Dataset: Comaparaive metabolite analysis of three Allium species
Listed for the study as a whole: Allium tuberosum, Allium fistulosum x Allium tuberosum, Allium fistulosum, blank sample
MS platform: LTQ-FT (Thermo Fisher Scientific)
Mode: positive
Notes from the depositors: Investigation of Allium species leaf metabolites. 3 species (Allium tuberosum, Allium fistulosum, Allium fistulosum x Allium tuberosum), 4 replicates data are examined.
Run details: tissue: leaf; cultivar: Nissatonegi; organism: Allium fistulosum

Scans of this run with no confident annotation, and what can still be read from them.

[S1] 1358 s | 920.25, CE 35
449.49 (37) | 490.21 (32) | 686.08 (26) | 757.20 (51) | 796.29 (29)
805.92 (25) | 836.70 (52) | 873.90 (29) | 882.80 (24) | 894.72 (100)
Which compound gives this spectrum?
Tentative composition C42H47O23+. What was isolated is the M+1 isotope of that ion.

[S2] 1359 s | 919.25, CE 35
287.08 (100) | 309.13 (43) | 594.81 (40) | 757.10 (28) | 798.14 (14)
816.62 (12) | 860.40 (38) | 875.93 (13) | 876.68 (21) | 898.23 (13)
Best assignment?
Tentative composition C42H47O23+. A better scan would help confirm this.

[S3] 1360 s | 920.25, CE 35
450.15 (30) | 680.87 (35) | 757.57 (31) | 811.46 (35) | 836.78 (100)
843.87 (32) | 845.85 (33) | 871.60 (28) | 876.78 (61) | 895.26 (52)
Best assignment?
Tentative composition C42H47O23+. What was isolated is the M+1 isotope of that ion.

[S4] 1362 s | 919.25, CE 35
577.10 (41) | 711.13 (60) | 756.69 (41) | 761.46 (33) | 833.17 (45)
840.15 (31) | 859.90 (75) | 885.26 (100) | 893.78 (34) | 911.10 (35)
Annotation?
Tentative composition C42H47O23+. A better scan would help confirm this.

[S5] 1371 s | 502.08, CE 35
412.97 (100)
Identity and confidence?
Reads as inorganic or metal-containing ion.

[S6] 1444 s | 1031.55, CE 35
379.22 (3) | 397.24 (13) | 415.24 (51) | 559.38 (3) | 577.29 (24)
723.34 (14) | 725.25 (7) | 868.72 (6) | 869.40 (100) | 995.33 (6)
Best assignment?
Likely formula C51H82O21 ([M+H]+, ion C51H83O21+). A better scan would help confirm this.
Structure candidates, most likely first: Protodioscin, CC(CCC1(O)OC2CC3C4CC=C5CC(OC6OC(CO)C(OC7OC(C)C(O)C(O)C7O)C(O)C6OC6OC(C)C(O)C(O)C6O)CCC5(C)C4CCC3(C)C2C1C)COC1OC(CO)C(O)C(O)C1O as [M+H-H2O]+ 6%; CC1CCC2(OC1)OC1CC3C4CC=C5CC(OC6OC(CO)C(OC7OC(C)C(OC8OC(CO)C(O)C(O)C8O)C(O)C7O)C(O)C6OC6OC(C)C(O)C(O)C6O)CCC5(C)C4CCC3(C)C1C2C as [M+H]+ 3%; Balanitin 5, CC1CCC2(OC1)OC1CC3C4CC=C5CC(OC6OC(CO)C(OC7OC(CO)C(O)C(OC8OC(C)C(O)C(O)C8O)C7O)C(O)C6OC6OC(C)C(O)C(O)C6O)CCC5(C)C4CCC3(C)C1C2C as [M+H]+ 3%; CC1CCC2(OC1)OC1CC3C4CC=C5CC(OC6OC(CO)C(O)C(OC7OC(C)C(OC8OC(CO)C(O)C(O)C8O)C(O)C7O)C6OC6OC(C)C(O)C(O)C6O)CCC5(C)C4CCC3(C)C1C2C as [M+H]+ 3%; not listed 85%

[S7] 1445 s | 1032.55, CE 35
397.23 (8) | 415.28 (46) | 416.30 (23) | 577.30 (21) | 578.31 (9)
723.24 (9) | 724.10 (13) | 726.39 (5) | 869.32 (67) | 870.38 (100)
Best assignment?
Tentative composition C51H83O21+. What was isolated is the M+1 isotope of that ion.

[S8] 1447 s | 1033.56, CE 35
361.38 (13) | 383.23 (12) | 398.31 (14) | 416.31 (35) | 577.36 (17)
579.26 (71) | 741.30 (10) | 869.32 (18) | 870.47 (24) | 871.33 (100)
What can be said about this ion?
Tentative composition C51H83O21+. What was isolated is the M+2 isotope of that ion.

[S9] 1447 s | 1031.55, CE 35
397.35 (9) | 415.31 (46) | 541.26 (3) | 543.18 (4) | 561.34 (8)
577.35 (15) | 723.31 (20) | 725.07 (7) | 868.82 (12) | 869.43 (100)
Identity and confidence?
Likely formula C51H82O21 ([M+H]+, ion C51H83O21+). A better scan would help confirm this.
Structure candidates, most likely first: Protodioscin, CC(CCC1(O)OC2CC3C4CC=C5CC(OC6OC(CO)C(OC7OC(C)C(O)C(O)C7O)C(O)C6OC6OC(C)C(O)C(O)C6O)CCC5(C)C4CCC3(C)C2C1C)COC1OC(CO)C(O)C(O)C1O as [M+H-H2O]+ 6%; CC1CCC2(OC1)OC1CC3C4CC=C5CC(OC6OC(CO)C(OC7OC(C)C(OC8OC(CO)C(O)C(O)C8O)C(O)C7O)C(O)C6OC6OC(C)C(O)C(O)C6O)CCC5(C)C4CCC3(C)C1C2C as [M+H]+ 3%; Balanitin 5, CC1CCC2(OC1)OC1CC3C4CC=C5CC(OC6OC(CO)C(OC7OC(CO)C(O)C(OC8OC(C)C(O)C(O)C8O)C7O)C(O)C6OC6OC(C)C(O)C(O)C6O)CCC5(C)C4CCC3(C)C1C2C as [M+H]+ 3%; CC1CCC2(OC1)OC1CC3C4CC=C5CC(OC6OC(CO)C(O)C(OC7OC(C)C(OC8OC(CO)C(O)C(O)C8O)C(O)C7O)C6OC6OC(C)C(O)C(O)C6O)CCC5(C)C4CCC3(C)C1C2C as [M+H]+ 3%; not listed 85%

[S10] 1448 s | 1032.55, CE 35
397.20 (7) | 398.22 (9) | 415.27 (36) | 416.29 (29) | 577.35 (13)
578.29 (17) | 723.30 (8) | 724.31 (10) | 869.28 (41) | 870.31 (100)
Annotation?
Tentative composition C51H83O21+. What was isolated is the M+1 isotope of that ion.

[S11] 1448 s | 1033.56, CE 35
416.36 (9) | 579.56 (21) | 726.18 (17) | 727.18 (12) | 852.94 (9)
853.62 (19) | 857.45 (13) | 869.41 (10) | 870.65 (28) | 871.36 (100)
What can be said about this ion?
Tentative composition C51H83O21+. What was isolated is the M+2 isotope of that ion.

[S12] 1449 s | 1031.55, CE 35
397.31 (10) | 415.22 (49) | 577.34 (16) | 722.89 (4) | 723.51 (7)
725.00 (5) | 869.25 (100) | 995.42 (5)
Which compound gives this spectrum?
Tentative composition C51H83O21+. A better scan would help confirm this.

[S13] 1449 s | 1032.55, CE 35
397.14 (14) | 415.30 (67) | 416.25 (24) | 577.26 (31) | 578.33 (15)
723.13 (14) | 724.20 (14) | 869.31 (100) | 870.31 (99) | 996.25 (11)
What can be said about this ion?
Tentative composition C51H83O21+. What was isolated is the M+1 isotope of that ion.

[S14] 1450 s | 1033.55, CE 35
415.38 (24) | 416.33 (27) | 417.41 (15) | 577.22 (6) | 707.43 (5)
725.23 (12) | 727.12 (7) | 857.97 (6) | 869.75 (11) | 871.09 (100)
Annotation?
Tentative composition C51H83O21+. What was isolated is the M+2 isotope of that ion.

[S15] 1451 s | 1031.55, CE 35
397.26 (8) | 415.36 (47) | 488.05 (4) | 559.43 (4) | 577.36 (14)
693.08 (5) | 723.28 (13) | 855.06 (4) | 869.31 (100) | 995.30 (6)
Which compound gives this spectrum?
Tentative composition C51H83O21+. A better scan would help confirm this.
